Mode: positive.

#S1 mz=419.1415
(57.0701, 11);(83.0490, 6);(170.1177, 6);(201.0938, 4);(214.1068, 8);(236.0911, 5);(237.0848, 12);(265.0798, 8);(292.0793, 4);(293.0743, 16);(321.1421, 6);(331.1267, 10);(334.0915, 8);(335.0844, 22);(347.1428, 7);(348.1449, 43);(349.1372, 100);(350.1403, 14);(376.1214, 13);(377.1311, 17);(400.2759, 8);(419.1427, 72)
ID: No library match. Tentative formulas, best first: C18H24N2NaO8+ 0.22. Precursor loses C2H2O to 377.1311. Low-mass fragments fit 170.1177 C9H16NO2+, 83.0490 C5H7O+, 57.0701 C4H9+. Eluted at 635 s.

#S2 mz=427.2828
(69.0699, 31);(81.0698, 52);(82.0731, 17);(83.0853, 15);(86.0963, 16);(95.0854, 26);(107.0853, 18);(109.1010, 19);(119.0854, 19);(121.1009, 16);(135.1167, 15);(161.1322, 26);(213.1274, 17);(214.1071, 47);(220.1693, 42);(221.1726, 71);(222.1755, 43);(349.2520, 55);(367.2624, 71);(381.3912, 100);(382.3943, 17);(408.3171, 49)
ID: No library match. No formula scored well. Precursor loses C2H4O2 to 367.2624. Low-mass fragments fit 161.1322 C12H17+, 135.1167 C10H15+, 121.1009 C9H13+, 119.0854 C9H11+, 109.1010 C8H13+, 107.0853 C8H11+, 95.0854 C7H11+, 86.0963 C5H12N+, 83.0853 C6H11+, 81.0698 C6H9+, 69.0699 C5H9+. Possible markers: 86.0963 (leucine or isoleucine immonium). Eluted at 542 s.

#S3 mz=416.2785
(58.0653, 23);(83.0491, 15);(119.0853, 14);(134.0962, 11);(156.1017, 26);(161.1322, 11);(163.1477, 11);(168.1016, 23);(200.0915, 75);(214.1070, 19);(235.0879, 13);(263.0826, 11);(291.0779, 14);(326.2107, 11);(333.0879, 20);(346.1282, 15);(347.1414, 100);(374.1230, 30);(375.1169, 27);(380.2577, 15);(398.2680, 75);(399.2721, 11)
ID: Ion C25H38NO4+, likely [M+H]+ of C25H37NO4; structure open. Eluted at 703 s.
Annotated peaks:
398.2680 = C25H36NO3+ (H2O lost)
380.2577 = C25H34NO2+ (2 H2O lost)
326.2107 = C21H28NO2+ (C4H10O2 lost)
214.1070 = C10H16NO4+
200.0915 = C9H14NO4+
168.1016 = C9H14NO2+
163.1477 = C12H19+
161.1322 = C12H17+
156.1017 = C8H14NO2+
134.0962 = C9H12N+
119.0853 = C9H11+
83.0491 = C5H7O+
58.0653 = C3H8N+
Possible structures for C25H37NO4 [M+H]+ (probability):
0.26 CC1CC(C)C2C(C=CC(C3(C)OC3C)C2C(=O)C2=C(O)C(C(C)C)N(C)C2=O)C1
0.74 other

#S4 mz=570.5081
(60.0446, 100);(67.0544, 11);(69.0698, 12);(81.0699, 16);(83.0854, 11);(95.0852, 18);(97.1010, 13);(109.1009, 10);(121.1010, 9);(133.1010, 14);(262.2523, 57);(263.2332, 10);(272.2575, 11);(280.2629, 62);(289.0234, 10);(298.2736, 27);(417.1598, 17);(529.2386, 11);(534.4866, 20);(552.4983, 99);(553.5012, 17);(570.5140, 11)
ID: Ion C34H68NO5+, likely [M+H]+ of C34H67NO5; structure open. Eluted at 590 s.
Annotated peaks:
570.5140 = C34H68NO5+ (precursor)
552.4983 = C34H66NO4+ (H2O lost)
534.4866 = C34H64NO3+ (2 H2O lost)
298.2736 = C18H36NO2+
280.2629 = C18H34NO+
272.2575 = C16H34NO2+
262.2523 = C18H32N+
133.1010 = C10H13+
121.1010 = C9H13+
109.1009 = C8H13+
97.1010 = C7H13+
95.0852 = C7H11+
83.0854 = C6H11+
81.0699 = C6H9+
69.0698 = C5H9+
67.0544 = C5H7+
60.0446 = C2H6NO+

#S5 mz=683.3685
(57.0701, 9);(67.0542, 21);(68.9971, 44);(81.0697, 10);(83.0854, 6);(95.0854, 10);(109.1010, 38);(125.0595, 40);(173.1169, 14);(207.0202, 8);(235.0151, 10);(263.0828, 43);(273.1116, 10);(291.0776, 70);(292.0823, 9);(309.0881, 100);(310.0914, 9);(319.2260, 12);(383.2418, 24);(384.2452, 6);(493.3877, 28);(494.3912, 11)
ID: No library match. Tentative formulas, best first: C39H56O8P+ 0.25. Low-mass fragments fit 173.1169 C9H17O3+, 125.0595 C7H9O2+, 109.1010 C8H13+, 95.0854 C7H11+, 83.0854 C6H11+, 81.0697 C6H9+, 67.0542 C5H7+, 57.0701 C4H9+. Eluted at 593 s.

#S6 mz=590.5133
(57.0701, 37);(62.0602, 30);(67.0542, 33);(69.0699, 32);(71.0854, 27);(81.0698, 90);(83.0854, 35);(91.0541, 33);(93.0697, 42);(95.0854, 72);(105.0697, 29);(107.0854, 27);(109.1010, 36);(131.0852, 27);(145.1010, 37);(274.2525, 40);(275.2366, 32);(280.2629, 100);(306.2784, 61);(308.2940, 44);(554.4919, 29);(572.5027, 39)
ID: Tentatively the lipid Cer 37:4;O3 (C37H67NO4, [M+H]+). Eluted at 578 s.
Annotated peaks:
572.5027 = C37H66NO3+ (H2O lost)
554.4919 = C37H64NO2+ (2 H2O lost)
308.2940 = C20H38NO+
306.2784 = C20H36NO+
280.2629 = C18H34NO+
275.2366 = C19H31O+
274.2525 = C19H32N+
145.1010 = C11H13+
131.0852 = C10H11+
109.1010 = C8H13+
107.0854 = C8H11+
105.0697 = C8H9+
95.0854 = C7H11+
93.0697 = C7H9+
91.0541 = C7H7+
83.0854 = C6H11+
81.0698 = C6H9+
71.0854 = C5H11+
69.0699 = C5H9+
67.0542 = C5H7+
62.0602 = C2H8NO+
57.0701 = C4H9+

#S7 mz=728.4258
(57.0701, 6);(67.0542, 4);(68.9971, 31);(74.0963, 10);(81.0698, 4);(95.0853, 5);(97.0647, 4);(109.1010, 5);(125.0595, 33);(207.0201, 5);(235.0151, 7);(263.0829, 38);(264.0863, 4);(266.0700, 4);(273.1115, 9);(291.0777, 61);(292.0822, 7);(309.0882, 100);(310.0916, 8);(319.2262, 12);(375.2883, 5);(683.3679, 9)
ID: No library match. No formula scored well. Low-mass fragments fit 125.0595 C7H9O2+, 95.0853 C7H11+, 74.0963 C4H12N+, 57.0701 C4H9+. Eluted at 594 s.

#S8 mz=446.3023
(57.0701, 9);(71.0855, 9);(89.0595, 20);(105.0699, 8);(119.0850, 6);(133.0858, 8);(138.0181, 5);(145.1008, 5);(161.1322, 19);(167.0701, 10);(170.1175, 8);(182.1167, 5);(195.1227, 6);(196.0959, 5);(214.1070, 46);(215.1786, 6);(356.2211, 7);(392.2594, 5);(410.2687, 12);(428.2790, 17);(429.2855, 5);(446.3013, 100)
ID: Ion C28H41NNaO2+, likely [M+Na]+ of C28H41NO2; structure open. Another ion of the same compound would help confirm this. Eluted at 569 s.
Annotated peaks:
446.3013 = C28H41NNaO2+ (precursor)
215.1786 = C16H23+
182.1167 = C10H16NO2+
170.1175 = C9H16NO2+
167.0701 = C10H10NNa+•
161.1322 = C12H17+
145.1008 = C11H13+
119.0850 = C9H11+
105.0699 = C8H9+
71.0855 = C5H11+
57.0701 = C4H9+

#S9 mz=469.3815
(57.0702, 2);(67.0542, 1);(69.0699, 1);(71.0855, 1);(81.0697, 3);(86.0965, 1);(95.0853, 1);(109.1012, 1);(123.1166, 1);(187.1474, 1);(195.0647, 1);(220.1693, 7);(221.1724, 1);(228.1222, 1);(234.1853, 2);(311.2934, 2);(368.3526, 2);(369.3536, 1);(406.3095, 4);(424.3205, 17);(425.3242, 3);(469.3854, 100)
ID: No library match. No formula scored well. Low-mass fragments fit 123.1166 C9H15+, 109.1012 C8H13+, 86.0965 C5H12N+, 81.0697 C6H9+, 71.0855 C5H11+, 67.0542 C5H7+, 57.0702 C4H9+. Eluted at 567 s.

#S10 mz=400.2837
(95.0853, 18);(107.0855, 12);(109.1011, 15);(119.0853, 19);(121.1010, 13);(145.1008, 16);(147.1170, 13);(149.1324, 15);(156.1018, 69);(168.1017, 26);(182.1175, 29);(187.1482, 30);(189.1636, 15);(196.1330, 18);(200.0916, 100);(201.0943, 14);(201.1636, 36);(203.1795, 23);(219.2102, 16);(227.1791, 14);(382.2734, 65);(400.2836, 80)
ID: Ion C25H38NO3+, likely [M+H]+ of C25H37NO3; structure open. Eluted at 721 s.
Annotated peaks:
400.2836 = C25H38NO3+ (precursor)
382.2734 = C25H36NO2+ (H2O lost)
227.1791 = C17H23+
219.2102 = C16H27+
203.1795 = C15H23+
201.1636 = C15H21+
196.1330 = C11H18NO2+
189.1636 = C14H21+
187.1482 = C14H19+
182.1175 = C10H16NO2+
168.1017 = C9H14NO2+
156.1018 = C8H14NO2+
149.1324 = C11H17+
147.1170 = C11H15+
145.1008 = C11H13+
121.1010 = C9H13+
119.0853 = C9H11+
109.1011 = C8H13+
107.0855 = C8H11+
95.0853 = C7H11+
Possible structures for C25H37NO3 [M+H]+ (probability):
0.42 CC=C(C)C1C(C)=CC2CCCC(C)C2C1C(=O)C1=C(O)C(C(C)C)N(C)C1=O
0.04 CC=C(C)C1C(C)=CC2CCCC(C)C2C1C(O)=C1C(=O)NC(C(C)CC)C1=O (in silico)
0.54 other

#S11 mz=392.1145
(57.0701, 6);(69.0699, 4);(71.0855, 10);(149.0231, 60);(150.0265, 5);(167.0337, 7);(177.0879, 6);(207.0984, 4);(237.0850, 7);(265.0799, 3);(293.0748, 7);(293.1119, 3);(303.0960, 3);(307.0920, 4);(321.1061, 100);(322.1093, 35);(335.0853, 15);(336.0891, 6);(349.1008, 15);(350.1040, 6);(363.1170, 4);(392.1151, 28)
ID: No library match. No formula scored well. Low-mass fragments fit 71.0855 C5H11+, 57.0701 C4H9+. Eluted at 621 s.

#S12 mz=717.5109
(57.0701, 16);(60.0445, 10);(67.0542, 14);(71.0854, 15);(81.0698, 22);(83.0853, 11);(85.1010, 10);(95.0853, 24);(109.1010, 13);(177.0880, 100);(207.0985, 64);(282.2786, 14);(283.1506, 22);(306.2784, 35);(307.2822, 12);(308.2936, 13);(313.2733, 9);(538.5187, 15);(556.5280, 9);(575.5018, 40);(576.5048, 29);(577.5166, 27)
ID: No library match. No formula scored well. Low-mass fragments fit 109.1010 C8H13+, 95.0853 C7H11+, 85.1010 C6H13+, 83.0853 C6H11+, 81.0698 C6H9+, 71.0854 C5H11+, 67.0542 C5H7+, 60.0445 C2H6NO+, 57.0701 C4H9+. Eluted at 578 s.

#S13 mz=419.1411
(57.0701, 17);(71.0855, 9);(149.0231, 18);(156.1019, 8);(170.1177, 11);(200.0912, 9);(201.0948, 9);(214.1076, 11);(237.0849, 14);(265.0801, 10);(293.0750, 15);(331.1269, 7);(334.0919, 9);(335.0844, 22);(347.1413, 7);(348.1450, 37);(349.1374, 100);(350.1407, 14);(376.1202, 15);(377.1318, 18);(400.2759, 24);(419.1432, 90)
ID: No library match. Tentative formulas, best first: C18H24N2NaO8+ 0.13. Precursor loses C2H2O to 377.1318. Low-mass fragments fit 170.1177 C9H16NO2+, 156.1019 C8H14NO2+, 71.0855 C5H11+, 57.0701 C4H9+. Eluted at 588 s.

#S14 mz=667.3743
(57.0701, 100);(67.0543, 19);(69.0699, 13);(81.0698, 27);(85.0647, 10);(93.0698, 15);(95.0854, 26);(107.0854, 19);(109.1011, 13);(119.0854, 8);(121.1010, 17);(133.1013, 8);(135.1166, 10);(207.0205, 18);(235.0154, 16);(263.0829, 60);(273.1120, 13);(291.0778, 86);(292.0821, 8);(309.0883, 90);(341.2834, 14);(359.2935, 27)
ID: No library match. Tentative formulas, best first: C39H56O7P+ 0.32. Low-mass fragments fit 135.1166 C10H15+, 133.1013 C10H13+, 121.1010 C9H13+, 119.0854 C9H11+, 109.1011 C8H13+, 107.0854 C8H11+, 95.0854 C7H11+, 93.0698 C7H9+, 85.0647 C5H9O+, 81.0698 C6H9+, 69.0699 C5H9+, 67.0543 C5H7+, 57.0701 C4H9+. Eluted at 608 s.

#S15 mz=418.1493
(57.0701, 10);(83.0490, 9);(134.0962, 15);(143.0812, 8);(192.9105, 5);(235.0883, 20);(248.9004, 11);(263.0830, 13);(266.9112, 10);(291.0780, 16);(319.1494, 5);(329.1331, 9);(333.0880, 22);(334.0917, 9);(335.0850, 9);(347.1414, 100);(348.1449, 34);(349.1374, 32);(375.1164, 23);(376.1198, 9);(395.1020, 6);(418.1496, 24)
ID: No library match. No formula scored well. Low-mass fragments fit 143.0812 C6H11N2O2+, 134.0962 C9H12N+, 83.0490 C5H7O+, 57.0701 C4H9+. Eluted at 740 s.

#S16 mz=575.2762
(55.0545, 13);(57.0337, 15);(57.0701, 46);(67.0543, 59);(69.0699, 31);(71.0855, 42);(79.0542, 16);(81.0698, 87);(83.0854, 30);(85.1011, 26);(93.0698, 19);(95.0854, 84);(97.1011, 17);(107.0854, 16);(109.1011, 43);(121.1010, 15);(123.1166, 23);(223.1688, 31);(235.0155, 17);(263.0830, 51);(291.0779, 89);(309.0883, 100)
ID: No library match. Tentative formulas, best first: C31H44O8P+ 0.30. Low-mass fragments fit 123.1166 C9H15+, 121.1010 C9H13+, 109.1011 C8H13+, 107.0854 C8H11+, 97.1011 C7H13+, 95.0854 C7H11+, 93.0698 C7H9+, 85.1011 C6H13+, 83.0854 C6H11+, 81.0698 C6H9+, 79.0542 C6H7+, 71.0855 C5H11+, 69.0699 C5H9+, 67.0543 C5H7+, 57.0701 C4H9+, 57.0337 C3H5O+, 55.0545 C4H7+. Eluted at 566 s.

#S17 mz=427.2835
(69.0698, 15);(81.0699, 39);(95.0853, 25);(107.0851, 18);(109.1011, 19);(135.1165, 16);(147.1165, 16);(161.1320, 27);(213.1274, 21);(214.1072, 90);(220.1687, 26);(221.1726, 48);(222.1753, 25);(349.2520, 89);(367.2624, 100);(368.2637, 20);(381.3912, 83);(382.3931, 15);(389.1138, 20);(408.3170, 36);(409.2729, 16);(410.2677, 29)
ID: Best ion formula, uncertain: C27H39O4+. Eluted at 642 s.
Annotated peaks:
409.2729 = C27H37O3+ (H2O lost)
367.2624 = C25H35O2+ (C2H4O2 lost)
349.2520 = C25H33O+ (C2H6O3 lost)
213.1274 = C15H17O+
161.1320 = C12H17+
147.1165 = C11H15+
135.1165 = C10H15+
109.1011 = C8H13+
107.0851 = C8H11+
95.0853 = C7H11+
81.0699 = C6H9+
69.0698 = C5H9+

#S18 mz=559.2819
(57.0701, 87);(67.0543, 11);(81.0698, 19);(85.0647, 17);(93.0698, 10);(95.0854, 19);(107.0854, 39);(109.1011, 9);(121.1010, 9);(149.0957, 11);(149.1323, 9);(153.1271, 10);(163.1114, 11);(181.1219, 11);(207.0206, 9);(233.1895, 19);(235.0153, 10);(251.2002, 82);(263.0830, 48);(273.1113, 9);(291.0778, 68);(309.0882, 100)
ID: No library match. Tentative formulas, best first: C31H44O7P+ 0.51. If C31H44O7P+: fragments: 309.0882 C15H18O5P+, 291.0778 C15H16O4P+, 273.1113 C16H17O4+, 263.0830 C14H16O3P+, 251.2002 C16H27O2+, 235.0153 C11H8O4P+, 233.1895 C16H25O+, 207.0206 C10H8O3P+, 181.1219 C11H17O2+, 163.1114 C11H15O+, 153.1271 C10H17O+, 149.1323 C11H17+, 149.0957 C10H13O+, 121.1010 C9H13+, 109.1011 C8H13+, 107.0854 C8H11+, 95.0854 C7H11+, 93.0698 C7H9+, 85.0647 C5H9O+, 81.0698 C6H9+, 67.0543 C5H7+, 57.0701 C4H9+. Eluted at 558 s.

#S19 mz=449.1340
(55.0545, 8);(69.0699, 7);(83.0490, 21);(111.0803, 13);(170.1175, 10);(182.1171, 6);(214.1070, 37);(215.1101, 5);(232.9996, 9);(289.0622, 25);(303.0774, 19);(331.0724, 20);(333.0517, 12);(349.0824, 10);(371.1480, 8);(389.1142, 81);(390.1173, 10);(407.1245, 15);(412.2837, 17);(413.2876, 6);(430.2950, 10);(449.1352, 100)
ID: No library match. No formula scored well. Precursor loses C2H2O to 407.1245, C2H4O2 to 389.1142, C6H10O4 to 303.0774. Low-mass fragments fit 170.1175 C9H16NO2+, 111.0803 C7H11O+, 83.0490 C5H7O+, 69.0699 C5H9+, 55.0545 C4H7+. Eluted at 553 s.

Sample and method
Sample origin: Alternaria
Acquired on: Q Exactive
Study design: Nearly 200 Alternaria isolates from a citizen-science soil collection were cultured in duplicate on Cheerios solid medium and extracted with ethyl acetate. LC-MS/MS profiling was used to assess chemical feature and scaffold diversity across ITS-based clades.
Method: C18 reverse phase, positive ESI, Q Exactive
Extract: ethyl acetate
Time: 3 weeks
Material: fungal culture extract
Project: Chemical and Genetic Fungal Diversity
Tags: LCMS, ALTERNARIA
Accession: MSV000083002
